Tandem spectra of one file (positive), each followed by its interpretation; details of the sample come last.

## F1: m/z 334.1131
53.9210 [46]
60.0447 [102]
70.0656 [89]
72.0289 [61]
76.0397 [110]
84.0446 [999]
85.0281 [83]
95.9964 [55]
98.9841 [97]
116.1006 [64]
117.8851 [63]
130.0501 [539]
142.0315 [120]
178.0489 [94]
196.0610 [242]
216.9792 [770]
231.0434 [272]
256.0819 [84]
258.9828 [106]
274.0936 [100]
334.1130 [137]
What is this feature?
Mass differences fit C2H4O2 to 274.0936. Fragments with one fitting formula: 130.0501 C5H8NO3+, 85.0281 C4H5O2+, 84.0446 C4H6NO+, 76.0397 C2H6NO2+, 70.0656 C4H8N+, 60.0447 C2H6NO+. Commonly read as 84.0446 (glutamate or glutamine fragment), though other structures fit. Observed at 0.3 min.

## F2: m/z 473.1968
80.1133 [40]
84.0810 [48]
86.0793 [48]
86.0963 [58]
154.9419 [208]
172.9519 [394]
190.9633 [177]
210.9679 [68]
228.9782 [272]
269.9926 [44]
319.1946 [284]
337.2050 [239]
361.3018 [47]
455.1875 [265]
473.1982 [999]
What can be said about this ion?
Mass differences fit H2O to 455.1875. Fragments with one fitting formula: 86.0963 C5H12N+, 84.0810 C5H10N+. Observed at 6.0 min.

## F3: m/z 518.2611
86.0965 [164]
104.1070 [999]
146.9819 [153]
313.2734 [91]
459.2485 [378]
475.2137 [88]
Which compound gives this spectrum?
Fragments with one fitting formula: 104.1070 C5H14NO+, 86.0965 C5H12N+. Commonly read as 104.1070 (choline), 86.0965 (leucine or isoleucine immonium), though other structures fit. Observed at 6.4 min.

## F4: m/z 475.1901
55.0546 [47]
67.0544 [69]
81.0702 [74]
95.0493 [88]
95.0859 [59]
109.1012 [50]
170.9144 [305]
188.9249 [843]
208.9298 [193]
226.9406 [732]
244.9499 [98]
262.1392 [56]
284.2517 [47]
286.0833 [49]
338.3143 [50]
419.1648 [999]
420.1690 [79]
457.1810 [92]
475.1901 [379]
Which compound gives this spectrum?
Fragments with one fitting formula: 95.0859 C7H11+, 81.0702 C6H9+, 67.0544 C5H7+. Observed at 6.6 min.

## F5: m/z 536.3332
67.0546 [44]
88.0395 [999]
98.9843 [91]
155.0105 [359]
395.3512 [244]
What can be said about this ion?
Tentative formulas, best first: C26H51NO8P+, score 0.43. Fragments with one fitting formula: 88.0395 C3H6NO2+. Observed at 7.7 min.

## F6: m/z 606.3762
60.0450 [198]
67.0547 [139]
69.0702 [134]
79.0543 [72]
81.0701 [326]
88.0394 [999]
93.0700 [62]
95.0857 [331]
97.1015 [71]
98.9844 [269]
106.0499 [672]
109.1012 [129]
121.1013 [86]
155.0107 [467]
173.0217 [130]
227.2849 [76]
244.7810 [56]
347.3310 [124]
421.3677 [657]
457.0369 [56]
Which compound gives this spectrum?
Likely the lipid LPS 24:2 (C30H56NO9P, [M+H]+). Confidence 0.71. Observed at 8.0 min.
Peak assignments: 421.3677 = C27H49O3+; 347.3310 = C24H43O+; 173.0217 = C3H10O6P+; 155.0107 = C3H8O5P+; 121.1013 = C9H13+; 109.1012 = C8H13+; 106.0499 = C3H8NO3+; 98.9844 = H4O4P+; 97.1015 = C7H13+; 95.0857 = C7H11+; 93.0700 = C7H9+; 88.0394 = C3H6NO2+; 81.0701 = C6H9+; 79.0543 = C6H7+; 69.0702 = C5H9+; 67.0547 = C5H7+; 60.0450 = C2H6NO+

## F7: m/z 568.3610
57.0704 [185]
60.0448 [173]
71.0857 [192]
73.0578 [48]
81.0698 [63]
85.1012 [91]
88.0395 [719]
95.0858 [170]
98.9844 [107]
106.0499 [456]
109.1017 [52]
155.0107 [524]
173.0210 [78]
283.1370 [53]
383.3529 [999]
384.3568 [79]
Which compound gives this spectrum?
Likely the lipid LPS 21:0 (C27H54NO9P, [M+H]+). Confidence 0.71. Observed at 8.1 min.
Peak assignments: 383.3529 = C24H47O3+; 173.0210 = C3H10O6P+; 155.0107 = C3H8O5P+; 109.1017 = C8H13+; 106.0499 = C3H8NO3+; 98.9844 = H4O4P+; 95.0858 = C7H11+; 88.0395 = C3H6NO2+; 85.1012 = C6H13+; 81.0698 = C6H9+; 71.0857 = C5H11+; 60.0448 = C2H6NO+; 57.0704 = C4H9+

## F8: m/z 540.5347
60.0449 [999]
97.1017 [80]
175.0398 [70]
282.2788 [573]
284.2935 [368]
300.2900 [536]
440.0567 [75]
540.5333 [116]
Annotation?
Tentative composition C34H70NO3+. Confidence 0.74. Observed at 8.1 min.
Peak assignments: 540.5333 = precursor; 300.2900 = C18H38NO2+; 284.2935 = C18H38NO+; 282.2788 = C18H36NO+; 97.1017 = C7H13+; 60.0449 = C2H6NO+

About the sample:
Species: Mus musculus
Mass spectrometer: Q Exactive
Preparation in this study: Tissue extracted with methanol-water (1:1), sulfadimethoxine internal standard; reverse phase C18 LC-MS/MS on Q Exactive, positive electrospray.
This injection: extract: methanol-water (1:1); material: colon; method: reverse phase C18, positive ESI, Q Exactive
Dataset: ABX 3D Mouse Plates 1-16
Repository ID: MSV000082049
